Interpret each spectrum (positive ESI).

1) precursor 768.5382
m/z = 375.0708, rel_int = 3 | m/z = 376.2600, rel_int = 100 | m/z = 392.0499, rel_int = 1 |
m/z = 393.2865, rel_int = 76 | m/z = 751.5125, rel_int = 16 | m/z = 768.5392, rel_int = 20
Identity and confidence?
Tentative composition C42H70N7O6+. This ion alone may not settle the call. (p = 0.63). Elutes at 34 s.
Annotated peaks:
- 376.2600 C21H34N3O3+
- 393.2865 C21H37N4O3+
- 751.5125 C42H67N6O6+ loss of NH3
- 768.5392 C42H70N7O6+ precursor

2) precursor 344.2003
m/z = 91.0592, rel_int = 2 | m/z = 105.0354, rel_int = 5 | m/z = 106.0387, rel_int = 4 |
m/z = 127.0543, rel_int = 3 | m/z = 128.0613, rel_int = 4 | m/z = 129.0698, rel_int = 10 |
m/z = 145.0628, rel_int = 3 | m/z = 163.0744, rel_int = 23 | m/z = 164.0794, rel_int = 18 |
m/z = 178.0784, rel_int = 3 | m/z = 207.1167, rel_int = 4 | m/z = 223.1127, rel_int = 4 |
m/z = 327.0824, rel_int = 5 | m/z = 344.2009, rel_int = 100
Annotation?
Tentative composition C24H26NO+. Elutes at 60 s.

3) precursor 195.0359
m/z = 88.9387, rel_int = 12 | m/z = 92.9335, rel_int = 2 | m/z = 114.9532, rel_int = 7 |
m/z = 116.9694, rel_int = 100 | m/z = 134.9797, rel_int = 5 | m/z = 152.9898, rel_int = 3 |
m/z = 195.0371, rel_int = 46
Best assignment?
Reads as inorganic or metal-containing ion. (p = 0.80). Elutes at 65 s.

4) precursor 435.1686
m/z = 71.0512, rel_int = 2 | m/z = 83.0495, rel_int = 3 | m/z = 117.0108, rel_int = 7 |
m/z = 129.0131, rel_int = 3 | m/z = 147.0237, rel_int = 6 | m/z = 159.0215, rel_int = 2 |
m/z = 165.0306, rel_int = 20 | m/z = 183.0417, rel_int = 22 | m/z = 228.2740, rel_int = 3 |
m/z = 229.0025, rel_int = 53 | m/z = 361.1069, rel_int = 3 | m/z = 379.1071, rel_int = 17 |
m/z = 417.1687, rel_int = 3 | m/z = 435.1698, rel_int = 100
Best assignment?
Likely formula C19H32O7P2 ([M+H]+, ion C19H33O7P2+). (p = 0.79). Elutes at 105 s.
Chance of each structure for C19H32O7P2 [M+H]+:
- CC(C)(C)c1ccc(OP2OCC(CO)(COP(O)O)CO2)c(C(C)(C)C)c1 (in silico) (0.18)
- not listed (0.82)
Annotated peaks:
- 83.0495 C5H7O+
- 165.0306 C5H10O4P+
- 229.0025 C5H11O6P2+
- 379.1071 C15H25O7P2+ loss of C4H8
- 435.1698 C19H33O7P2+ precursor

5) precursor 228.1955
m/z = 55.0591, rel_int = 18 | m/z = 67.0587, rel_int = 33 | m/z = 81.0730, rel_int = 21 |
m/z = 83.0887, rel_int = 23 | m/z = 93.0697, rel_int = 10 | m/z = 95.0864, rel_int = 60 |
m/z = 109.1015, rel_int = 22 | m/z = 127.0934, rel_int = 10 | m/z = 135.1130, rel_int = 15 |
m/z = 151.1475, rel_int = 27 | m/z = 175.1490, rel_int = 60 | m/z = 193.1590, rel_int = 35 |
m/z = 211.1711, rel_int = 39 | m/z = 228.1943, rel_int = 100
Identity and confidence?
The ion is C13H26NO2+. This scan alone may not settle the call. Elutes at 180 s.

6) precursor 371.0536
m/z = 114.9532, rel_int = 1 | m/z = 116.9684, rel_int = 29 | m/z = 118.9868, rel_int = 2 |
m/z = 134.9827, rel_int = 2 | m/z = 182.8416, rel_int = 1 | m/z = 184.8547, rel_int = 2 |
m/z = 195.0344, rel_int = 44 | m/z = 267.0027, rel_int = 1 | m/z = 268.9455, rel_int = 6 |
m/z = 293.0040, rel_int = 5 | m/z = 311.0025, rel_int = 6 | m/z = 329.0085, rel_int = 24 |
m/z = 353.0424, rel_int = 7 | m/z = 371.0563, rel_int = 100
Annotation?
Reads as metal adduct ion. (p = 0.78). Elutes at 180 s.

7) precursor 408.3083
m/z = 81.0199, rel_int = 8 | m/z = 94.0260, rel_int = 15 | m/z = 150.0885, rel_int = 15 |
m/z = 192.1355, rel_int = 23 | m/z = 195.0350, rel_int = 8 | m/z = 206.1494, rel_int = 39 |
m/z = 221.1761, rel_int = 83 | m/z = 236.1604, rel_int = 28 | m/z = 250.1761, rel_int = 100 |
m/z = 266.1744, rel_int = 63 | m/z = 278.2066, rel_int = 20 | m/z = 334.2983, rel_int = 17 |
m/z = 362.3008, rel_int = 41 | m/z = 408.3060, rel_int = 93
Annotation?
Tentative composition C22H43NNaO4+. This scan alone may not settle the call. Elutes at 180 s.

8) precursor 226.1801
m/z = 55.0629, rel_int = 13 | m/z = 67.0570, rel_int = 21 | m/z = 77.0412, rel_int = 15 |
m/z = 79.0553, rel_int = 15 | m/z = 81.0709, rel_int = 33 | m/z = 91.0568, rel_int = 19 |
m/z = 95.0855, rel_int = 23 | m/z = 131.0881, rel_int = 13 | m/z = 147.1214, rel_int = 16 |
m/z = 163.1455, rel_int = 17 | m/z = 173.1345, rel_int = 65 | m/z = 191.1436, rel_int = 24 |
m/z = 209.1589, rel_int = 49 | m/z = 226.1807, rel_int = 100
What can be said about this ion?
The ion is C13H24NO2+. This scan alone may not settle the call. Some main peaks are unassigned, so the spectrum may be mixed. Elutes at 182 s.

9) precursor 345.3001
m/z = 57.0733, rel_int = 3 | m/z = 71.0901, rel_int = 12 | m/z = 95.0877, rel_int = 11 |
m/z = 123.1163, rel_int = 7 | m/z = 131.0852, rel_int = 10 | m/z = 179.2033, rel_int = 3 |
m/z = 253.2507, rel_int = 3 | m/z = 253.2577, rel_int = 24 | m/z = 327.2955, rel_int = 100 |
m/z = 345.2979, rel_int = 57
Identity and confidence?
The ion is C20H41O4+. This scan alone may not settle the call. Some main peaks are unassigned, so the spectrum may be mixed. Elutes at 186 s.

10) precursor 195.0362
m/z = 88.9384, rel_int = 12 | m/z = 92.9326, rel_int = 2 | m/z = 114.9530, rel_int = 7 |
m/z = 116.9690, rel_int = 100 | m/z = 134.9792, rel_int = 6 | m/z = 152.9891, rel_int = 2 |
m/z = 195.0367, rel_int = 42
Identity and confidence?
Reads as inorganic or metal-containing ion. (p = 0.80). Elutes at 187 s.

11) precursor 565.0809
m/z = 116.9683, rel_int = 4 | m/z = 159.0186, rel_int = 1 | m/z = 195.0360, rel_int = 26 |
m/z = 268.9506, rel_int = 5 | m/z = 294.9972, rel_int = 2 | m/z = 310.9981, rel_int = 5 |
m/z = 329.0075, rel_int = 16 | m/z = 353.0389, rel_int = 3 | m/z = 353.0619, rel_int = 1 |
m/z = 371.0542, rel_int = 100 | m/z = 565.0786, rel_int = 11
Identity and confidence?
Ranked ion formulas (unconfirmed): C27H22N2O8PS+ 0.13. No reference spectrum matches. Elutes at 223 s.

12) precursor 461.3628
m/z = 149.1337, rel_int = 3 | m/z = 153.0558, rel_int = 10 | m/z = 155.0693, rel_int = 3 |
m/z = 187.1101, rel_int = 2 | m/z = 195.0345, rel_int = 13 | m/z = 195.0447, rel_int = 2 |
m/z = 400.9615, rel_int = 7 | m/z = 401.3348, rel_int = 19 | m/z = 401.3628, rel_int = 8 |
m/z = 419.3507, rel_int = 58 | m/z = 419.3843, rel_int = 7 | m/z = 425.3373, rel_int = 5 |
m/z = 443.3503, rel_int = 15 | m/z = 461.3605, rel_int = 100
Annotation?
The ion is C29H49O4+. This scan alone may not settle the call. (p = 0.94). Elutes at 250 s.
Annotated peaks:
- 149.1337 C11H17+
- 153.0558 C8H9O3+
- 419.3507 C27H47O3+ loss of C2H2O
- 443.3503 C29H47O3+ loss of H2O
- 461.3605 C29H49O4+ precursor

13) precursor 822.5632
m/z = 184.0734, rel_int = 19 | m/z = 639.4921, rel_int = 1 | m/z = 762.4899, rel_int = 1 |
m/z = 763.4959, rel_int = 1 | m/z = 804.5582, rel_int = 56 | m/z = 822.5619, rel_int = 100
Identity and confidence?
Probably PC 38:6;O, C46H80NO9P, as [M+H]+. (p = 0.83). Elutes at 262 s.
Annotated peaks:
- 184.0734 C5H15NO4P+
- 804.5582 C46H79NO8P+ loss of H2O
- 822.5619 C46H81NO9P+ precursor

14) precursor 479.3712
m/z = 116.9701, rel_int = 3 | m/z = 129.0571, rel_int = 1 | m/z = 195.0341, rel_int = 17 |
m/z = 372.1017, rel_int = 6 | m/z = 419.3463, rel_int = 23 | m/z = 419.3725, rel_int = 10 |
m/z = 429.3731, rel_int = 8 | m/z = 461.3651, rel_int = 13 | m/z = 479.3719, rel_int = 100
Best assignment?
Tentative composition C29H51O5+. This scan alone may not settle the call. Elutes at 266 s.

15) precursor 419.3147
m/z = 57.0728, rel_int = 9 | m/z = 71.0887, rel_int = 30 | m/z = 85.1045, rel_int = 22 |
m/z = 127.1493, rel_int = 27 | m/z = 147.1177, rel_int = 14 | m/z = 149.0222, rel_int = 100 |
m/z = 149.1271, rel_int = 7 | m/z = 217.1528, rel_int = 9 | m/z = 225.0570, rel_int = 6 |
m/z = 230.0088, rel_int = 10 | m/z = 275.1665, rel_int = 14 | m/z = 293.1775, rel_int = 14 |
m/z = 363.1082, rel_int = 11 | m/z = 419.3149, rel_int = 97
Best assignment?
The ion is C26H43O4+. This scan alone may not settle the call. Elutes at 278 s.

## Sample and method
Species named by the depositors: Homo sapiens/Rattus norvegicus
Method: QTOF positive mode
Data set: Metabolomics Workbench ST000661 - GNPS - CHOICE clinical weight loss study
Keywords: Metabolomics Workbench, ST000661, MS analysis
Accession: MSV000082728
